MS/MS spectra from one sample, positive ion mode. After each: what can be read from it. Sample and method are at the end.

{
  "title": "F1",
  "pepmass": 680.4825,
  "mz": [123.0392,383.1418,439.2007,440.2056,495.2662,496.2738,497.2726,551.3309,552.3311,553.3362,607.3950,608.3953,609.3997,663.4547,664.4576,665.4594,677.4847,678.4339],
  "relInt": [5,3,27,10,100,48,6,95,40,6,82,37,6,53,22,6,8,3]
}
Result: [M+NH4]+ of C42H63O4P, probably Tris(2,4-di-tert-butylphenyl)phosphate, CC(C)(C)c1ccc(OP(=O)(Oc2ccc(C(C)(C)C)cc2C(C)(C)C)Oc2ccc(C(C)(C)C)cc2C(C)(C)C)c(C(C)(C)C)c1. Likely class: Organic phosphoric acids and derivatives. Confidence 0.83. tR 656 s.
Peak formulas, by exact mass: m/z 439.2007 C26H32O4P+ | m/z 495.2662 C30H40O4P+ | m/z 551.3309 C34H48O4P+ | m/z 663.4547 C42H64O4P+ (NH3 lost)
Ranked candidates for C42H63O4P [M+NH4]+: Tris(2,4-di-tert-butylphenyl)phosphate, CC(C)(C)c1ccc(OP(=O)(Oc2ccc(C(C)(C)C)cc2C(C)(C)C)Oc2ccc(C(C)(C)C)cc2C(C)(C)C)c(C(C)(C)C)c1 (0.83) | something else (0.17)

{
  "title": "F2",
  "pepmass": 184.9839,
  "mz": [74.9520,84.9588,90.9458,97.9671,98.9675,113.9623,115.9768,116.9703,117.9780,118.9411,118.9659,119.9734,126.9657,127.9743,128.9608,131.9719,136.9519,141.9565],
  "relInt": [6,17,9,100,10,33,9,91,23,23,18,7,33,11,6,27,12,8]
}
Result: Reads as inorganic or metal-containing ion. Confidence 0.80. tR 733 s.

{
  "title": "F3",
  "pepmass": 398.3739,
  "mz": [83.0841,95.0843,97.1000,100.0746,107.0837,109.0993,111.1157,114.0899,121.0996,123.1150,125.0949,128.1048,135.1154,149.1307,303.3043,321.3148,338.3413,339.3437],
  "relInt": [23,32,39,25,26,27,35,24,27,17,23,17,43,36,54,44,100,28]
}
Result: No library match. Formula candidates: C23H48N3O2+ (score 0.26, explains 83%). Small ions: 111.1157 C8H15+, 97.1000 C7H13+, 83.0841 C6H11+. tR 547 s.

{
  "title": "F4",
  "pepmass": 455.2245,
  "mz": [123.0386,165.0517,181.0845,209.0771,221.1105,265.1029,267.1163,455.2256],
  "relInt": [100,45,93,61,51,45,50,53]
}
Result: Ion formula probably C21H36NaO9+. The call may need more than this one scan. Confidence 0.51. tR 674 s.
Peak formulas, by exact mass: m/z 165.0517 C7H10NaO3+ | m/z 209.0771 C9H14NaO4+ | m/z 265.1029 C12H18NaO5+ | m/z 455.2256 precursor

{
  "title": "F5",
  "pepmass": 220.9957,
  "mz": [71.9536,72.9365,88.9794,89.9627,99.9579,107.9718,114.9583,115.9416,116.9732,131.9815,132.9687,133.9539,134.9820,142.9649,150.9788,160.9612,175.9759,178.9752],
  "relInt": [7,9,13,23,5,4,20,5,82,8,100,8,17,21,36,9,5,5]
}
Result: Reads as inorganic or metal-containing ion. Confidence 0.80. tR 740 s.

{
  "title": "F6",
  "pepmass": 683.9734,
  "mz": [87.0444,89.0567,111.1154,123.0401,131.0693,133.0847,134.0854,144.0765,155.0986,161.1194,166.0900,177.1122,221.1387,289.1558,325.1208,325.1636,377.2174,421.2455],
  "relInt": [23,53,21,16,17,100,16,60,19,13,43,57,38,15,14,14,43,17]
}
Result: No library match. No confident formula. Small ions: 111.1154 C8H15+, 87.0444 C4H7O2+. tR 529 s.

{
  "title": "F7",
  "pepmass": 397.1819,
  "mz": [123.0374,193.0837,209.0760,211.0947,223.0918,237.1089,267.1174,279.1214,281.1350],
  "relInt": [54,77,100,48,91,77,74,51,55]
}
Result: C18H30NaO8+; most likely C18H30O8 as [M+Na]+. No structure assigned. This scan alone may not settle the call. Confidence 0.91. tR 718 s.
Peak formulas, by exact mass: m/z 209.0760 C9H14NaO4+ | m/z 223.0918 C10H16NaO4+ | m/z 237.1089 C11H18NaO4+ | m/z 267.1174 C12H20NaO5+

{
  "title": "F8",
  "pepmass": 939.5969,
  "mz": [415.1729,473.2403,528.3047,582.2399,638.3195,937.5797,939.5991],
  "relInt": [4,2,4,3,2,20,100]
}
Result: Ion formula probably C56H84NaO10+. This ion alone may not settle the call. tR 565 s.

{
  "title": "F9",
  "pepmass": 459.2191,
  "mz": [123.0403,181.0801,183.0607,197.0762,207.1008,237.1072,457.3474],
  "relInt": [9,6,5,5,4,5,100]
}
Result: Ion formula probably C20H36NaO10+. This ion alone may not settle the call. Some main peaks are unassigned, so the spectrum may be mixed. tR 685 s.

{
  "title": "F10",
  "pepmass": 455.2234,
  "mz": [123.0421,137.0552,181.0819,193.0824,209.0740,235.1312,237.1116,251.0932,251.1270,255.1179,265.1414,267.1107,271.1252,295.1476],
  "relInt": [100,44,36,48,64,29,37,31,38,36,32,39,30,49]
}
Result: Ion formula probably C23H31N6O2S+. This scan alone may not settle the call. Confidence 0.69. tR 669 s.
Peak formulas, by exact mass: m/z 181.0819 C6H9N6O+ | m/z 193.0824 C7H9N6O+ | m/z 209.0740 C10H13N2OS+ | m/z 271.1252 C16H19N2S+ | m/z 295.1476 C15H23N2O2S+

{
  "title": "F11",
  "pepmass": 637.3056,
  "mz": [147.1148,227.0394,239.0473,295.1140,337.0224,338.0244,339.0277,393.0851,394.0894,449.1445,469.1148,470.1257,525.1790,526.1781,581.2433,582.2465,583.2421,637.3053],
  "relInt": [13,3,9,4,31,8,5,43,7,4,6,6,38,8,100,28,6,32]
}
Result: Ion formula probably C33H51O8P2+. Confidence 0.58. tR 488 s.
Peak formulas, by exact mass: m/z 393.0851 C15H23O8P2+ | m/z 449.1445 C19H31O8P2+ | m/z 469.1148 C21H27O8P2+ | m/z 525.1790 C25H35O8P2+ | m/z 581.2433 C29H43O8P2+ (C4H8 lost) | m/z 637.3053 precursor
Ranked candidates for C33H50O8P2 [M+H]+: CC(C)(C)c1ccc(OP2(=O)OCC3(CO2)COP(=O)(Oc2ccc(C(C)(C)C)cc2C(C)(C)C)OC3)c(C(C)(C)C)c1 (0.47) | something else (0.53)

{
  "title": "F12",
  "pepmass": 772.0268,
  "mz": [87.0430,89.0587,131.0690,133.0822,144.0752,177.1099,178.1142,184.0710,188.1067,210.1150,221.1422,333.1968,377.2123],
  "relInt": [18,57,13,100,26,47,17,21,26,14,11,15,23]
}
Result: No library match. No confident formula. Small ions: 144.0752 C5H10N3O2+, 89.0587 C4H9O2+, 87.0430 C4H7O2+. tR 523 s.

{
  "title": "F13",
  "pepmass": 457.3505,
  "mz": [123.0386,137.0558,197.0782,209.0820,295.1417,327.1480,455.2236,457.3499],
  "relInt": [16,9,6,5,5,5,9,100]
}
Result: Ion formula probably C26H49O6+. This scan alone may not settle the call. tR 688 s.

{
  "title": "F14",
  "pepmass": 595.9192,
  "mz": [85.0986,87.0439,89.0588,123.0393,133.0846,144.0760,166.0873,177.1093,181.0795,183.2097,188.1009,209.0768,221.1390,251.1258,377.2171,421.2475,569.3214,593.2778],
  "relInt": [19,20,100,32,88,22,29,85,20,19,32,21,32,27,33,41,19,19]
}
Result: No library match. No confident formula. Small ions: 89.0588 C4H9O2+, 87.0439 C4H7O2+. tR 534 s.

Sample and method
Instrument: maXis
Study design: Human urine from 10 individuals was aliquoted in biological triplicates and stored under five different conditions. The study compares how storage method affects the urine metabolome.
Run type: blank
Data set: Urine Storage Study 5.16.22
Repository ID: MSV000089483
